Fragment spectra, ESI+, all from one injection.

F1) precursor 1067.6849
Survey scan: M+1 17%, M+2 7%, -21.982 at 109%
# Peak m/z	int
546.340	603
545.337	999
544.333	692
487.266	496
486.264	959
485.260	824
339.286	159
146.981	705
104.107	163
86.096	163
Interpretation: Ion formula probably C52H104N2NaO14P2+. What was isolated is the M+2 isotope of that ion. RT 3.5 min. CE 27.

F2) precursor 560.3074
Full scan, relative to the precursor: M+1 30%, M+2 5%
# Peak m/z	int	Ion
560.307	276	C26H52KNO7P+ precursor
501.234	835	C23H43KO7P+
339.287	138	C21H39O3+
162.955	999	C2H5KO4P+
104.106	39
86.096	375	C5H12N+
Interpretation: Likely the lipid LPC 18:1 (C26H52NO7P, [M+K]+). RT 3.5 min. CE 27.

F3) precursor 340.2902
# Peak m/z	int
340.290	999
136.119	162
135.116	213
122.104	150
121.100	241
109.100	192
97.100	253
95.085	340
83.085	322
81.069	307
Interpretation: Likely the lipid MG 18:1 (C21H40O4, [M+H-H2O]+). What was isolated is the M+1 isotope of that ion. RT 3.5 min. CE 27.

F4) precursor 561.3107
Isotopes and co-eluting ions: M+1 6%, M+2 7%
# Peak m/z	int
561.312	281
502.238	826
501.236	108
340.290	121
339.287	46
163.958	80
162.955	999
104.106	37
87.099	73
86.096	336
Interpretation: Mass differences fit C3H9N to 502.238. Small ions: 86.096 C5H12N+. RT 3.5 min. CE 27.

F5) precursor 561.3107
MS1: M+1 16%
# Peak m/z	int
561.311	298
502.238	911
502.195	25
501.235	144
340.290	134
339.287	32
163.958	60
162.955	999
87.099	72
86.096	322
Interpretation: Likely the lipid LPC 18:1 (C26H52NO7P, [M+K]+). What was isolated is the M+1 isotope of that ion. RT 3.4 min. CE 27.

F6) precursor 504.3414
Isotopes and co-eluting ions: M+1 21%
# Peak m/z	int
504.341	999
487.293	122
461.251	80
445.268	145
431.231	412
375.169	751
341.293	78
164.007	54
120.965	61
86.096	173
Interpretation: Composition C26H51NO6P+; not identified further. Another ion of the same compound would help confirm this. RT 3.4 min. CE 27.

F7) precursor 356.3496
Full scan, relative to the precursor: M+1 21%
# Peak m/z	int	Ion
356.350	999	C22H46NO2+ precursor
338.339	40	C22H44NO+
106.086	18	C4H12NO2+
88.075	15	C4H10NO+
Interpretation: [M+H]+ of C22H45NO2; a weak lead is n-oleyldiethanolamine, CCCCCCCCC=CCCCCCCCCN(CCO)CCO or something close to it. RT 3.4 min. CE 27.
Possible structures (probability): n-oleyldiethanolamine, CCCCCCCCC=CCCCCCCCCN(CCO)CCO as [M+H]+ (0.57); 16-cyclohexylhexadecanoic acid, O=C(O)CCCCCCCCCCCCCCCC1CCCCC1 as [M+NH4]+ (0.08); something else (0.35)

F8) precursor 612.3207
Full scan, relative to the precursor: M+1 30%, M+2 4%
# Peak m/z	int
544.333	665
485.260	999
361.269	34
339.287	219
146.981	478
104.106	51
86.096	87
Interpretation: Small ions: 104.106 C5H14NO+, 86.096 C5H12N+. RT 3.5 min. CE 27.

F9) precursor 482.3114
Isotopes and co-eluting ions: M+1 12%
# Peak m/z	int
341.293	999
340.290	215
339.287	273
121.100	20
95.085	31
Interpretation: Ion formula probably C23H47NO7P+. What was isolated is the M+2 isotope of that ion. RT 3.4 min. CE 27.

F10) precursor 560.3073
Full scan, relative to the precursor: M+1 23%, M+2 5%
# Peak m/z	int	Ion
560.307	289	C26H52KNO7P+ precursor
501.234	867	C23H43KO7P+
339.287	143	C21H39O3+
162.955	999	C2H5KO4P+
104.106	23
86.096	359	C5H12N+
Interpretation: Likely the lipid LPC 18:1 (C26H52NO7P, [M+K]+). RT 3.4 min. CE 27.

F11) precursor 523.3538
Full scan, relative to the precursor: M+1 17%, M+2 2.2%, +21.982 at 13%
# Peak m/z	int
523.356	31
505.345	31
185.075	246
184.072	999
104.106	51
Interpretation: Composition C26H53NO7P+; not identified further. Class: Glycerophospholipids. What was isolated is the M+1 isotope of that ion. RT 3.5 min. CE 27.

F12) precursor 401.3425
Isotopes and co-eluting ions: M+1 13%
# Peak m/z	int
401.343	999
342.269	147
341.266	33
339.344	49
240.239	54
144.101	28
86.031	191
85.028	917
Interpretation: Ion formula probably C23H46NO4+. Class: Fatty Acyls. What was isolated is the M+1 isotope of that ion. RT 3.4 min. CE 27.

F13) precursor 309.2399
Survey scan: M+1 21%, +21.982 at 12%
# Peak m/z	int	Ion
277.214	216	C18H29O2+
179.142	999	C12H19O+
151.111	170	C10H15O+
135.116	411	C10H15+
121.100	312	C9H13+
107.085	258	C8H11+
99.080	267	C6H11O+
95.085	207	C7H11+
93.069	360	C7H9+
81.069	216	C6H9+
Interpretation: Likely the lipid FA 18:3;O methyl ester (C19H32O3, [M+H]+). RT 3.5 min. CE 27.

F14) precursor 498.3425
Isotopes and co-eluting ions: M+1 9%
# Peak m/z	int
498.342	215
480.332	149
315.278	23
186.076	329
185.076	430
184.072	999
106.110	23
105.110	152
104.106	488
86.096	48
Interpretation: Mass differences fit H2O to 480.332. Small ions: 104.106 C5H14NO+. RT 3.4 min. CE 27.

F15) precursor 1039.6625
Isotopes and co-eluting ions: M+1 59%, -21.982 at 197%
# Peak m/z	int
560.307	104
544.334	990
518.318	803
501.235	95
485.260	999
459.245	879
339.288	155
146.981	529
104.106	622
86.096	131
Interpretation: Small ions: 104.106 C5H14NO+, 86.096 C5H12N+. RT 3.4 min. CE 27.

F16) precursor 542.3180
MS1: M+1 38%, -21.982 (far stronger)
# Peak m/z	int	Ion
542.318	118	C26H50NNaO7P+ precursor
483.285	30
483.245	999	C23H41NaO7P+
359.253	48
337.272	145
240.098	35
148.846	40
146.981	450	C2H5NaO4P+
104.106	612	C5H14NO+
86.096	114	C5H12N+
Interpretation: C26H50NNaO7P+; most likely C26H50NO7P as [M+Na]+. No structure assigned. Class: Glycerophospholipids. RT 3.4 min. CE 27.

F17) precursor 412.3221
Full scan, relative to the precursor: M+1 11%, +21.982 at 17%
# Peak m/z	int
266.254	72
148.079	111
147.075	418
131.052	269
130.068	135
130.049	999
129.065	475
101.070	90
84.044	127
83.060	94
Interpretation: Small ions: 130.049 C5H8NO3+, 101.070 C4H9N2O+, 84.044 C4H6NO+, 83.060 C4H7N2+. RT 3.5 min. CE 27.

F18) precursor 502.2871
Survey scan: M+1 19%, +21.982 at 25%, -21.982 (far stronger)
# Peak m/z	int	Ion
502.287	161	C23H46NNaO7P+ precursor
459.245	889	C21H41NaO7P+
361.269	143	C21H38NaO3+
339.287	999
189.111	152	C9H17O4+
171.100	212	C9H15O3+
164.007	699	C2H8NNaO4P+
149.095	239	C10H13O+
133.100	960	C10H13+
120.965	533
Interpretation: C23H46NNaO7P+; most likely C23H46NO7P as [M+Na]+. No structure assigned. Class: Glycerophospholipids. RT 3.5 min. CE 27.

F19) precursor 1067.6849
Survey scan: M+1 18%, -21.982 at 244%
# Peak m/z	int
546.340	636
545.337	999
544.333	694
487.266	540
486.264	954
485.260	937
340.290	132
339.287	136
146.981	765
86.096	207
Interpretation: Ion formula probably C52H104N2NaO14P2+. What was isolated is the M+2 isotope of that ion. RT 3.4 min. CE 27.

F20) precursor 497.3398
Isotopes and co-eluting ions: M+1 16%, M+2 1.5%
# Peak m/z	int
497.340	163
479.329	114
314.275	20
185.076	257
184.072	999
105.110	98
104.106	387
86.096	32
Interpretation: Ion formula probably C24H51NO7P+. Class: Glycerophospholipids. What was isolated is the M+1 isotope of that ion. RT 3.4 min. CE 27.

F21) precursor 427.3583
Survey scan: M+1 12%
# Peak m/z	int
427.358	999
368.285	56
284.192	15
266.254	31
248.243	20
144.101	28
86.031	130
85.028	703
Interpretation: Ion formula probably C25H48NO4+. What was isolated is the M+1 isotope of that ion. RT 3.4 min. CE 27.

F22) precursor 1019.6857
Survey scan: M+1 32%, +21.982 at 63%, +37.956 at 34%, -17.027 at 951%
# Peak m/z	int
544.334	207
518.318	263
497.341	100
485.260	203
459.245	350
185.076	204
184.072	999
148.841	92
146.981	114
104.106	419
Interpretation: Small ions: 104.106 C5H14NO+. RT 3.5 min. CE 27.

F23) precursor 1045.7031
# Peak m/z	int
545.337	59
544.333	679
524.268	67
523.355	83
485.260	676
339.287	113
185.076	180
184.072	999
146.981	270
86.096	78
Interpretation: Ion formula probably C52H105N2O14P2+. What was isolated is the M+2 isotope of that ion. The spectrum may be mixed. RT 3.5 min. CE 27.

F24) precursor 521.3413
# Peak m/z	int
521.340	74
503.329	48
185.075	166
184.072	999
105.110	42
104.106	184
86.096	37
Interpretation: Tentatively the lipid LPC 18:2 (C26H50NO7P, [M+H]+). What was isolated is the M+1 isotope of that ion. RT 3.4 min. CE 27.

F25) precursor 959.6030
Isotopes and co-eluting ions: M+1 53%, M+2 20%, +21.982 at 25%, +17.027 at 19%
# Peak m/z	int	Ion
339.287	999	C21H39O3+
Interpretation: Ion formula probably C46H93N2O14P2+. Class: Glycerophospholipids. RT 3.4 min. CE 27.

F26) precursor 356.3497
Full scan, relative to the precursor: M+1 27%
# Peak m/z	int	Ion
356.349	999	C22H46NO2+ precursor
338.339	36	C22H44NO+
106.086	20	C4H12NO2+
88.075	15	C4H10NO+
Interpretation: [M+H]+ of C22H45NO2; a weak lead is n-oleyldiethanolamine, CCCCCCCCC=CCCCCCCCCN(CCO)CCO or something close to it. RT 3.5 min. CE 27.
Possible structures (probability): n-oleyldiethanolamine, CCCCCCCCC=CCCCCCCCCN(CCO)CCO as [M+H]+ (0.57); 16-cyclohexylhexadecanoic acid, O=C(O)CCCCCCCCCCCCCCCC1CCCCC1 as [M+NH4]+ (0.08); something else (0.35)

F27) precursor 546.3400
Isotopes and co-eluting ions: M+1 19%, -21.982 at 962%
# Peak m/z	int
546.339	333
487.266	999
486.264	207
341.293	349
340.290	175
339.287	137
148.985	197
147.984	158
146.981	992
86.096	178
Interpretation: Mass differences fit C3H9N to 487.266. Small ions: 86.096 C5H12N+. RT 3.5 min. CE 27.

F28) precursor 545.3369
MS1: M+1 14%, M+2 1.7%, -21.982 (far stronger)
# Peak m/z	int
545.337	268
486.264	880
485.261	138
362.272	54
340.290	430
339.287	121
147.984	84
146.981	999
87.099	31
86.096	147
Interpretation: [M+Na]+ of LPC 18:1, C26H52NO7P. What was isolated is the M+1 isotope of that ion. RT 3.4 min. CE 27.

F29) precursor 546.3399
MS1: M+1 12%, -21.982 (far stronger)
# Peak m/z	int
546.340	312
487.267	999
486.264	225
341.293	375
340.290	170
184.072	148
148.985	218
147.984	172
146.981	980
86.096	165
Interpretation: Mass differences fit C3H9N to 487.267. Small ions: 86.096 C5H12N+. RT 3.4 min. CE 27.

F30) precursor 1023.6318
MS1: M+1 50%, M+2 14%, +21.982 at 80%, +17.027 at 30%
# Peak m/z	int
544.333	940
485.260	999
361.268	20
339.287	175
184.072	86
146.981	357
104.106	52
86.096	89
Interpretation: Small ions: 104.106 C5H14NO+, 86.096 C5H12N+. RT 3.5 min. CE 27.

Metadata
Species: Helicoverpa armigera
Instrument: Thermo Fusion Tribrid Orbitrap
This injection: time: mid response (12-24 h); medium: artificial diet; material: whole larvae; treatment: artificial diet with rCanPI-7 protease inhibitor; method: positive mode; chromatography: Reversed phase; ACQUITY UPLC HSS T3 (100 x 2.1mm,1.8um)
Study: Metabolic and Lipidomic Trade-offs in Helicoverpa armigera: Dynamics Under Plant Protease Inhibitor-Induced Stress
